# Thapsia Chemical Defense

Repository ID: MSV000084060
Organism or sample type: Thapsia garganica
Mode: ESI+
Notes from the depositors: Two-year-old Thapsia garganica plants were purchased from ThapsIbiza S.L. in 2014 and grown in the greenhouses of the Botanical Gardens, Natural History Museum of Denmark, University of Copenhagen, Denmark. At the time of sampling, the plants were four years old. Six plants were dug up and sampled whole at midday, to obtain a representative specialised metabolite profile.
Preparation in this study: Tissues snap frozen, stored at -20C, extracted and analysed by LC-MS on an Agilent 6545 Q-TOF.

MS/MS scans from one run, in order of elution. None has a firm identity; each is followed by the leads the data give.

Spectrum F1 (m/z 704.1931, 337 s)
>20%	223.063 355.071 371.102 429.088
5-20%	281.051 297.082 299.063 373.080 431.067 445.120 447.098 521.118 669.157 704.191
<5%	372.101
Reads as siloxane background ion. Confidence 0.95.

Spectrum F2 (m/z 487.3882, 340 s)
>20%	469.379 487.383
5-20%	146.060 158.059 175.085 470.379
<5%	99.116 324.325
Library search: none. Tentative formulas, best first: C30H51N2O3+ (59% of fragment height). If right, neutral C30H50N2O3, [M+H]+. Assuming C30H51N2O3+: peaks explained: 469.379 C30H49N2O2+, 324.325 C21H42NO+, 175.085 C10H11N2O+, 158.059 C10H8NO+, 146.060 C9H8NO+, 99.116 C7H15+. Precursor loses H2O to 469.379.

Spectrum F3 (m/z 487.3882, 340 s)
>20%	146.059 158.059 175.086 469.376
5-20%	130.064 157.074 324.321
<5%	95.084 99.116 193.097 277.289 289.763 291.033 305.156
Likely formula C30H50N2O3 ([M+H]+, ion C30H51N2O3+). Confidence 0.86.
Annotated peaks: m/z 99.116 C7H15+; m/z 146.059 C9H8NO+; m/z 158.059 C10H8NO+; m/z 175.086 C10H11N2O+; m/z 193.097 C10H13N2O2+; m/z 277.289 C20H37+; m/z 469.376 C30H49N2O2+
Chance of each structure for C30H50N2O3 [M+H]+: CCCCCCCCCCCCCCCCCCCC(=O)NCCC1(O)C(=O)Nc2ccccc21 (in silico) (15%); something else (85%)

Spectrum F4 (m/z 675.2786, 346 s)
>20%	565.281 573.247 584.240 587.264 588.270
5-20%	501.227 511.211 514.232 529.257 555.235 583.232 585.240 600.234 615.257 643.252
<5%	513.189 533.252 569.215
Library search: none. Tentative formulas, best first: C38H43O11+ (95% of fragment height). If right, neutral C38H42O11, [M+H]+. Assuming C38H43O11+: assigned ions: 643.252 C37H39O10+, 615.257 C36H39O9+, 587.264 C35H39O8+, 583.232 C35H35O8+, 573.247 C34H37O8+, 569.215 C34H33O8+, 555.235 C34H35O7+, 533.252 C32H37O7+, 529.257 C33H37O6+, 513.189 C31H29O7+, 511.211 C32H31O6+, 501.227 C31H33O6+. Precursor loses CH4O to 643.252, C2H4O2 to 615.257.

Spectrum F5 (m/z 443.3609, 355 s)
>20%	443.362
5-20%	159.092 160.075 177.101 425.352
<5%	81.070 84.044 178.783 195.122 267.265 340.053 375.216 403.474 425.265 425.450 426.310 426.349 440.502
Tentatively C18 0 N-Acyl Serotonin, CCCCCCCCCCCCCCCCCC(=O)NCCc1c[nH]c2ccc(O)cc12 or a related isomer (C28H46N2O2, [M+H]+). Likely class: Indoles and derivatives. Confidence 0.60.
Annotated peaks: m/z 81.070 C6H9+; m/z 84.044 C4H6NO+; m/z 159.092 C10H11N2+; m/z 160.075 C10H10NO+; m/z 177.101 C10H13N2O+; m/z 425.352 C28H45N2O+; m/z 443.362 precursor
Chance of each structure for C28H46N2O2 [M+H]+: C18 0 N-Acyl Serotonin, CCCCCCCCCCCCCCCCCC(=O)NCCc1c[nH]c2ccc(O)cc12 (60%); something else (40%)

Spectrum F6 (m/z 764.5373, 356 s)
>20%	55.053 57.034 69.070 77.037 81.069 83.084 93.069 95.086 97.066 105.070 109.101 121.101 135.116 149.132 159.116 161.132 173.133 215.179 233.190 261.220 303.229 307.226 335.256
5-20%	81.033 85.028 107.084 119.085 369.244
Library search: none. Formula: undetermined. Small ions: 173.133 C13H17+, 161.132 C12H17+, 159.116 C12H15+, 149.132 C11H17+, 135.116 C10H15+, 121.101 C9H13+, 119.085 C9H11+, 109.101 C8H13+, 105.070 C8H9+, 95.086 C7H11+, 93.069 C7H9+, 85.028 C4H5O2+, 81.069 C6H9+, 69.070 C5H9+, 57.034 C3H5O+, 55.053 C4H7+.

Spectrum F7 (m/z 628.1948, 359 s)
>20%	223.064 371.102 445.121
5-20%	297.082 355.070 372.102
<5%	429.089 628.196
Reads as siloxane background ion. Confidence 0.95.

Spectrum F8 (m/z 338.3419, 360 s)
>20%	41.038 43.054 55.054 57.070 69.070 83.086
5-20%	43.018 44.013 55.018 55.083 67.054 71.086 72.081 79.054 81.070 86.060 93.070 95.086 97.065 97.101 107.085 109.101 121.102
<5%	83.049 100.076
A weak lead: FA 22:1 amide, C22H43NO, [M+H]+. Confidence 0.50.
Annotated peaks: m/z 41.038 C3H5+; m/z 43.018 C2H3O+; m/z 43.054 C3H7+; m/z 44.013 CH2NO+; m/z 55.018 C3H3O+; m/z 55.054 C4H7+; m/z 57.070 C4H9+; m/z 67.054 C5H7+; m/z 69.070 C5H9+; m/z 71.086 C5H11+; m/z 72.081 C4H10N+; m/z 79.054 C6H7+; m/z 81.070 C6H9+; m/z 83.049 C5H7O+; m/z 83.086 C6H11+; m/z 86.060 C4H8NO+; m/z 93.070 C7H9+; m/z 95.086 C7H11+; m/z 97.065 C6H9O+; m/z 97.101 C7H13+; m/z 100.076 C5H10NO+; m/z 107.085 C8H11+; m/z 109.101 C8H13+; m/z 121.102 C9H13+

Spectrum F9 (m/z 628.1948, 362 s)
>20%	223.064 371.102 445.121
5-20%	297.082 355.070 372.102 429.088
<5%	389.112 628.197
Reads as siloxane background ion. Confidence 0.95.

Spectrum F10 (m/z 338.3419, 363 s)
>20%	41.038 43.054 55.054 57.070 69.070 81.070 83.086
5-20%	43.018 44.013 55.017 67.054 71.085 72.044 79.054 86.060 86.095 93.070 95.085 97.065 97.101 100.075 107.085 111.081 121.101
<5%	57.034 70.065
A weak lead: FA 22:1 amide, C22H43NO, [M+H]+. Confidence 0.50.
Annotated peaks: m/z 41.038 C3H5+; m/z 43.018 C2H3O+; m/z 43.054 C3H7+; m/z 44.013 CH2NO+; m/z 55.017 C3H3O+; m/z 55.054 C4H7+; m/z 57.034 C3H5O+; m/z 57.070 C4H9+; m/z 67.054 C5H7+; m/z 69.070 C5H9+; m/z 70.065 C4H8N+; m/z 71.085 C5H11+; m/z 72.044 C3H6NO+; m/z 79.054 C6H7+; m/z 81.070 C6H9+; m/z 83.086 C6H11+; m/z 86.060 C4H8NO+; m/z 93.070 C7H9+; m/z 95.085 C7H11+; m/z 97.065 C6H9O+; m/z 97.101 C7H13+; m/z 100.075 C5H10NO+; m/z 107.085 C8H11+; m/z 111.081 C7H11O+; m/z 121.101 C9H13+

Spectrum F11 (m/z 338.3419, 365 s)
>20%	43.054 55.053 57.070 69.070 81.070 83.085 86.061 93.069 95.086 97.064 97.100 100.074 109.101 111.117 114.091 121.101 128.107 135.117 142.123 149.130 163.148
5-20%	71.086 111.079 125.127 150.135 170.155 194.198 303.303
A weak lead: FA 22:1 amide, C22H43NO, [M+H]+. Confidence 0.56.
Annotated peaks: m/z 43.054 C3H7+; m/z 55.053 C4H7+; m/z 57.070 C4H9+; m/z 69.070 C5H9+; m/z 71.086 C5H11+; m/z 81.070 C6H9+; m/z 83.085 C6H11+; m/z 93.069 C7H9+; m/z 95.086 C7H11+; m/z 97.064 C6H9O+; m/z 97.100 C7H13+; m/z 109.101 C8H13+; m/z 111.079 C7H11O+; m/z 111.117 C8H15+; m/z 114.091 C6H12NO+; m/z 121.101 C9H13+; m/z 128.107 C7H14NO+; m/z 135.117 C10H15+; m/z 142.123 C8H16NO+; m/z 163.148 C12H19+; m/z 170.155 C10H20NO+; m/z 303.303 C22H39+

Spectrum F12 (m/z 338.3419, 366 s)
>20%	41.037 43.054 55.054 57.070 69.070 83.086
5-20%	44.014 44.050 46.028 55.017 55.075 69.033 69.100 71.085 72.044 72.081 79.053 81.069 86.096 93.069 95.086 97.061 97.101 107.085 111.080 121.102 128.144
Likely formula C22H43NO ([M+H]+, ion C22H44NO+). Likely class: Fatty Acyls. Confidence 0.91.
Annotated peaks: m/z 41.037 C3H5+; m/z 43.054 C3H7+; m/z 44.014 CH2NO+; m/z 44.050 C2H6N+; m/z 46.028 CH4NO+; m/z 55.017 C3H3O+; m/z 55.054 C4H7+; m/z 57.070 C4H9+; m/z 69.033 C4H5O+; m/z 69.070 C5H9+; m/z 71.085 C5H11+; m/z 72.044 C3H6NO+; m/z 72.081 C4H10N+; m/z 79.053 C6H7+; m/z 81.069 C6H9+; m/z 83.086 C6H11+; m/z 86.096 C5H12N+; m/z 93.069 C7H9+; m/z 95.086 C7H11+; m/z 97.101 C7H13+; m/z 107.085 C8H11+; m/z 111.080 C7H11O+; m/z 121.102 C9H13+; m/z 128.144 C8H18N+

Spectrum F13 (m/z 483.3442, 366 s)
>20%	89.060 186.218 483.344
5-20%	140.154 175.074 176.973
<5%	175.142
Best ion formula, uncertain: C24H52O7P+.

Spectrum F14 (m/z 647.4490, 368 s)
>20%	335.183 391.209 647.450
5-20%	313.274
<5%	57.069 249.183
Likely formula C36H64O8 ([M+Na]+, ion C36H64NaO8+). Confidence 0.76.
Annotated peaks: m/z 57.069 C4H9+; m/z 313.274 C19H37O3+; m/z 391.209 C20H32NaO6+; m/z 647.450 precursor

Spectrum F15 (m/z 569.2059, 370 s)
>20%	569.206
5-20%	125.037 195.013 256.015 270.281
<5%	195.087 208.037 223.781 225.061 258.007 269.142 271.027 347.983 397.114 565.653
Best ion formula, uncertain: C30H34ClN2O7+. A better scan would help confirm this.

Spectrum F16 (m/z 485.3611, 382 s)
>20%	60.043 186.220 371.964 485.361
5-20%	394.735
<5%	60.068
The ion is C29H50NaO4+. Another ion of the same compound would help confirm this. Some main peaks are unassigned, so the spectrum may be mixed.

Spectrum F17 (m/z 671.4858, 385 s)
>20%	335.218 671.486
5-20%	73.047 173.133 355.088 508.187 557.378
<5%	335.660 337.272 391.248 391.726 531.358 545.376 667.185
Best ion formula, uncertain: C39H68NaO7+. A better scan would help confirm this. Confidence 0.75.
Annotated peaks: m/z 173.133 C13H17+; m/z 335.218 C18H32NaO4+; m/z 391.248 C23H35O5+; m/z 557.378 C32H54NaO6+; m/z 671.486 precursor
Chance of each structure for C39H68O7 [M+Na]+: Uvaricin, CCCCCCCCCCC(OC(C)=O)C1CCC(C2CCC(C(O)CCCCCCCCCCCCC3=CC(C)OC3=O)O2)O1 (11%); something else (89%)

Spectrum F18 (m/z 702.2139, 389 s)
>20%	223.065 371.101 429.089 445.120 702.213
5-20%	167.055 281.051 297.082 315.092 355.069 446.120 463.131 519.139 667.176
Reads as siloxane background ion. A better scan would help confirm this. Confidence 0.93.

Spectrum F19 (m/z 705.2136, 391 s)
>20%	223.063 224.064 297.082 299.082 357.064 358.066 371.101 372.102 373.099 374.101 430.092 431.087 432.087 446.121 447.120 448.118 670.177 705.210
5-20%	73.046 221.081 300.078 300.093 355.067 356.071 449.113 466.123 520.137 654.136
Reads as siloxane background ion. A better scan would help confirm this. Confidence 0.93.
